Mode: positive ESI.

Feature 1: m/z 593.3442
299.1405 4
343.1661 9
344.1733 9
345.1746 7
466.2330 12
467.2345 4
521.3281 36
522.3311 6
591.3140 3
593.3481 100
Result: Ion formula probably C34H50NaO7+. Eluted at 289 s.
Fragment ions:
- 343.1661 C22H24NaO2+
- 344.1733 C22H25NaO2+•
- 466.2330 C26H35NaO6+•
- 521.3281 C33H45O5+
- 593.3481 precursor

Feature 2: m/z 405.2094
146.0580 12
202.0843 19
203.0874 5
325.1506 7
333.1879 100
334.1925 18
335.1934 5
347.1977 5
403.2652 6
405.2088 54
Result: Likely formula C17H34O9 ([M+Na]+, ion C17H34NaO9+). A better scan would help confirm this. Eluted at 211 s.
Structure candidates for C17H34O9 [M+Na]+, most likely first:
- CCOCCOCCOCCOCCOCCOCCOCCC(=O)O, p=19%
- none of these, p=81%
Fragment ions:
- 325.1506 C13H25O9+
- 405.2088 precursor

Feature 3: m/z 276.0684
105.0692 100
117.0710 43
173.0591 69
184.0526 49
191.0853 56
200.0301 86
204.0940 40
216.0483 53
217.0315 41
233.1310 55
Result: Ion formula probably C14H14NO3S+. Eluted at 270 s.
Fragment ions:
- 105.0692 C8H9+
- 173.0591 C11H9O2+
- 184.0526 C12H8O2+•
- 200.0301 C12H8OS+•
- 216.0483 C12H10NOS+
- 217.0315 C12H9O2S+

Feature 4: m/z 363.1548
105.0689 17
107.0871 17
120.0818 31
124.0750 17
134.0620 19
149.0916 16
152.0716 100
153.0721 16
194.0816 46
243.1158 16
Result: Ion formula probably C18H23N2O6+. This spectrum alone may not be enough to confirm it. Eluted at 193 s.

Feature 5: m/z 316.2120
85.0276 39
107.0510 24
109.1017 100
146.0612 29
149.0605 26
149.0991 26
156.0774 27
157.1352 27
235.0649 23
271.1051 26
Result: By mass alone: 109.1017 C8H13+. Formula candidates: C16H30NO5+ (30% of fragment height). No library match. Eluted at 177 s.

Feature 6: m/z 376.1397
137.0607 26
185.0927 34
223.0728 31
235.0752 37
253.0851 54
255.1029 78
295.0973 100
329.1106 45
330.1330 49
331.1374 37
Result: Ion formula probably C19H22NO7+. Eluted at 162 s.
Fragment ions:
- 235.0752 C16H11O2+
- 253.0851 C16H13O3+
- 255.1029 C16H15O3+
- 295.0973 C18H15O4+
- 330.1330 C18H20NO5+

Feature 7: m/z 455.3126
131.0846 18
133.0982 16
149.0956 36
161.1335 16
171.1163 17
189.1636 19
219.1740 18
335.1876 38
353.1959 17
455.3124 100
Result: By mass alone: 171.1163 C13H15+. No formula scored well. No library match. Eluted at 320 s.

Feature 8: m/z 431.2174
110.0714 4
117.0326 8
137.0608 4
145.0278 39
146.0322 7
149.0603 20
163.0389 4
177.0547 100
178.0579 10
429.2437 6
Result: Ion formula probably C23H31N2O6+. A better scan would help confirm this. Eluted at 179 s.
Fragment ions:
- 117.0326 C8H5O+
- 145.0278 C9H5O2+
- 149.0603 C9H9O2+
- 177.0547 C10H9O3+

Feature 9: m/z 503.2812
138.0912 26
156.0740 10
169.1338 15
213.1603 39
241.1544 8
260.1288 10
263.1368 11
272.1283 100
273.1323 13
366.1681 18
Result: No formula scored well. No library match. Eluted at 244 s.

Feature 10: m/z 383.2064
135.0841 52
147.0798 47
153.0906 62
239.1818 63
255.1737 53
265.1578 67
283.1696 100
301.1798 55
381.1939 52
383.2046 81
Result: No formula scored well. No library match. Eluted at 184 s.

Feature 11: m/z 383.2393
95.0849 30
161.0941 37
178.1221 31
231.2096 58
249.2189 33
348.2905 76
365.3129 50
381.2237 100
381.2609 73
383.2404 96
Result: By mass alone: 95.0849 C7H11+. No formula scored well. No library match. Eluted at 286 s.

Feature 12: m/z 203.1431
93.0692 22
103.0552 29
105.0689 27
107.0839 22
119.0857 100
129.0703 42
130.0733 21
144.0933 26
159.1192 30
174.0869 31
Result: Likely formula C14H18O ([M+H]+, ion C14H19O+). Some main peaks are unassigned, so the spectrum may be mixed. Eluted at 198 s.

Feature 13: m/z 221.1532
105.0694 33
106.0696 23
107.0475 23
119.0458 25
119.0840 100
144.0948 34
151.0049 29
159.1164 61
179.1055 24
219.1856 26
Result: Composition C14H21O2+; not identified further. Some main peaks are unassigned, so the spectrum may be mixed. Eluted at 196 s.

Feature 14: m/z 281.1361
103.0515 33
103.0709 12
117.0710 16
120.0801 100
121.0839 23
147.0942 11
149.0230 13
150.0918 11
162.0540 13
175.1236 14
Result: By mass alone: 150.0918 C9H12NO+, 120.0801 C8H10N+. Commonly read as 120.0801 (phenylalanine immonium), though other structures fit. No formula scored well. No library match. Eluted at 180 s.

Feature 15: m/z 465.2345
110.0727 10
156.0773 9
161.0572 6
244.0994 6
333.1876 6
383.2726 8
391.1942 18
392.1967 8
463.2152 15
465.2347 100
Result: Likely formula C25H34N2O5 ([M+Na]+, ion C25H34N2NaO5+). Another ion of the same compound would help confirm this. Eluted at 220 s.
Fragment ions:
- 156.0773 C9H11NNa+
- 161.0572 C8H10NaO2+
- 244.0994 C17H12N2+•
- 465.2347 precursor

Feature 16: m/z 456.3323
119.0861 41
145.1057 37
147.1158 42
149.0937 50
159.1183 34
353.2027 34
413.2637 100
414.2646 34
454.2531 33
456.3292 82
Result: Ion formula probably C25H46NO6+. A better scan would help confirm this. Some main peaks are unassigned, so the spectrum may be mixed. Eluted at 330 s.

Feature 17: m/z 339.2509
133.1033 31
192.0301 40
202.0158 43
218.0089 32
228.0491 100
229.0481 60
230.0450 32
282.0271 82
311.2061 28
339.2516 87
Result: Ion formula probably C20H35O4+. A better scan would help confirm this. Some main peaks are unassigned, so the spectrum may be mixed. Eluted at 329 s.

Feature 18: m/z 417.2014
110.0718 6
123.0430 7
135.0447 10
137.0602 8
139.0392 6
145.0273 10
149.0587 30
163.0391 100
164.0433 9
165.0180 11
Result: Ion formula probably C22H29N2O6+. Eluted at 172 s.
Fragment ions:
- 123.0430 C7H7O2+
- 135.0447 C8H7O2+
- 137.0602 C8H9O2+
- 139.0392 C7H7O3+
- 145.0273 C9H5O2+
- 149.0587 C9H9O2+
- 163.0391 C9H7O3+
- 165.0180 C8H5O4+

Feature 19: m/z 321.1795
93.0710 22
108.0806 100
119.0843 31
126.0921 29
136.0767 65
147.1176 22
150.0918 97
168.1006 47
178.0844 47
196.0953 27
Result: Likely formula C17H24N2O4 ([M+H]+, ion C17H25N2O4+). A better scan would help confirm this. Eluted at 240 s.
Fragment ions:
- 108.0806 C7H10N+
- 119.0843 C9H11+
- 126.0921 C7H12NO+
- 147.1176 C11H15+
- 150.0918 C9H12NO+
- 168.1006 C9H14NO2+
- 196.0953 C10H14NO3+

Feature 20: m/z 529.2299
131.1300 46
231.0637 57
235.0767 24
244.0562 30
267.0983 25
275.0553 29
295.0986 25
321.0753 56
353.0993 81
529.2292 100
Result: By mass alone: 131.1300 C5H15N4+. No formula scored well. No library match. Eluted at 187 s.

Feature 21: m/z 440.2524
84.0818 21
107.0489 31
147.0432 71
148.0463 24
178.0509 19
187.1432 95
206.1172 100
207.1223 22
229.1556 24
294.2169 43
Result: Likely formula C25H33N3O4 ([M+H]+, ion C25H34N3O4+). A better scan would help confirm this. Eluted at 193 s.
Structure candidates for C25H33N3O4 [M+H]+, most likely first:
- O=C(C=Cc1ccc(O)cc1)NCCCCNCCCNC(=O)CCc1ccc(O)cc1 (in silico), p=16%
- none of these, p=84%
Fragment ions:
- 84.0818 C5H10N+
- 107.0489 C7H7O+
- 147.0432 C9H7O2+
- 178.0509 C9H8NO3+
- 187.1432 C9H19N2O2+
- 206.1172 C12H16NO2+
- 229.1556 C11H21N2O3+
- 294.2169 C16H28N3O2+

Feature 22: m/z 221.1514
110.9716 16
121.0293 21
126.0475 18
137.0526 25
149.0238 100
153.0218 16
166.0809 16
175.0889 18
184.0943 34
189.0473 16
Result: No formula scored well. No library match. Eluted at 315 s.

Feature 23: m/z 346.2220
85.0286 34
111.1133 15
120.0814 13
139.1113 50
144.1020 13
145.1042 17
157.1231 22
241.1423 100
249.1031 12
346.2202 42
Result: By mass alone: 157.1231 C9H17O2+, 120.0814 C8H10N+, 85.0286 C4H5O2+. Formula candidates: C17H32NO6+ (58% of fragment height). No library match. Eluted at 203 s.

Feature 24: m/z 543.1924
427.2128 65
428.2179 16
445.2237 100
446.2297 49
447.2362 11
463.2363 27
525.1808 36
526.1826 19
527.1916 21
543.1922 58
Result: Mass differences fit H2O to 525.1808, SO3 to 463.2363. No formula scored well. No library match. Eluted at 271 s.

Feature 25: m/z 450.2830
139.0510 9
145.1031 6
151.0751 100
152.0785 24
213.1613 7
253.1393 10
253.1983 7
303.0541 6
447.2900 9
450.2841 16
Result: Ion formula probably C25H40NO6+. A better scan would help confirm this. Eluted at 279 s.
Fragment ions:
- 151.0751 C9H11O2+
- 450.2841 precursor

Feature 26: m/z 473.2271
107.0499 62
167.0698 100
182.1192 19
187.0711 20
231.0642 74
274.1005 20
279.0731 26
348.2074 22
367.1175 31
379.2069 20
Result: Ion formula probably C25H33N2O7+. Eluted at 163 s.
Fragment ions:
- 107.0499 C7H7O+
- 167.0698 C9H11O3+
- 187.0711 C7H11N2O4+
- 231.0642 C13H11O4+
- 279.0731 C13H13NO6+•
- 348.2074 C24H28O2+•

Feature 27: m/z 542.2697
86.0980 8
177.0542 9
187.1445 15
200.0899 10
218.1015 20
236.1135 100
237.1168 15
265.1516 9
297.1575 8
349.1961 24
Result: Likely formula C25H39N3O10 ([M+H]+, ion C25H40N3O10+). Class: Carboxylic acids and derivatives. A better scan would help confirm this. Eluted at 188 s.
Structure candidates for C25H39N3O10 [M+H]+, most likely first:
- CCC(C)C(NC(=O)C(NCC(=O)C(O)C(O)C(O)CO)C(C)O)C(=O)NC(Cc1ccccc1)C(=O)O (in silico), p=6%
- CC(C)CC(NC(=O)C(NCC(=O)C(O)C(O)C(O)CO)C(C)O)C(=O)NC(Cc1ccccc1)C(=O)O (in silico), p=5%
- none of these, p=89%
Fragment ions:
- 177.0542 C10H9O3+
- 187.1445 C9H19N2O2+
- 200.0899 C9H14NO4+
- 218.1015 C9H16NO5+
- 236.1135 C9H18NO6+
- 297.1575 C18H21N2O2+
- 349.1961 C15H29N2O7+

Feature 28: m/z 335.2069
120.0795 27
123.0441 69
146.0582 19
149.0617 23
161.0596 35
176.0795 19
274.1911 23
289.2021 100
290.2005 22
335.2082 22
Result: Mass differences fit CH2O2 to 289.2021. Formula candidates: C17H27N4O3+ (70% of fragment height). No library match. Eluted at 158 s.

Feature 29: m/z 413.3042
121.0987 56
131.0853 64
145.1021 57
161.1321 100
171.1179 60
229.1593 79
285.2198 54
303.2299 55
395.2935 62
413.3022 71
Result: [M+H]+ of C27H40O3; a weak lead is Calcipotriol, C=C1C(=CC=C2CCCC3(C)C2CCC3C(C)C=CC(O)C2CC2)CC(O)CC1O or something close to it. Eluted at 309 s.
Structure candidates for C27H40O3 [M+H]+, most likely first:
- Calcipotriol, C=C1C(=CC=C2CCCC3(C)C2CCC3C(C)C=CC(O)C2CC2)CC(O)CC1O, p=41%
- CC(=O)C=CC(C)=CC(C)C1CCC2C(=CC=C3CC(O)CC(O)C3)CCCC21C, p=6%
- none of these, p=53%
Fragment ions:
- 131.0853 C10H11+
- 145.1021 C11H13+
- 161.1321 C12H17+
- 229.1593 C16H21O+
- 285.2198 C20H29O+
- 303.2299 C20H31O2+
- 395.2935 C27H39O2+
- 413.3022 precursor

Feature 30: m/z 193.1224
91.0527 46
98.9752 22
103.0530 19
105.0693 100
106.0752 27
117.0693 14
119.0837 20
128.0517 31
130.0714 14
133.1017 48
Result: Composition C12H17O2+; not identified further. Some main peaks are unassigned, so the spectrum may be mixed. Eluted at 175 s.

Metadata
Source: Mus musculus
Acquired on: maXis
Study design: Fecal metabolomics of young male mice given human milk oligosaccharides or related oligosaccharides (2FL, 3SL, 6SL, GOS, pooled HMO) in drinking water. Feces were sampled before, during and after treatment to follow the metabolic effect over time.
Sample metadata: method: C18 reverse phase, positive ESI LC-MS/MS; time: day of treatment: d2; material: feces; treatment: 6SL in drinking water; treatment stage: Treatment
Accession: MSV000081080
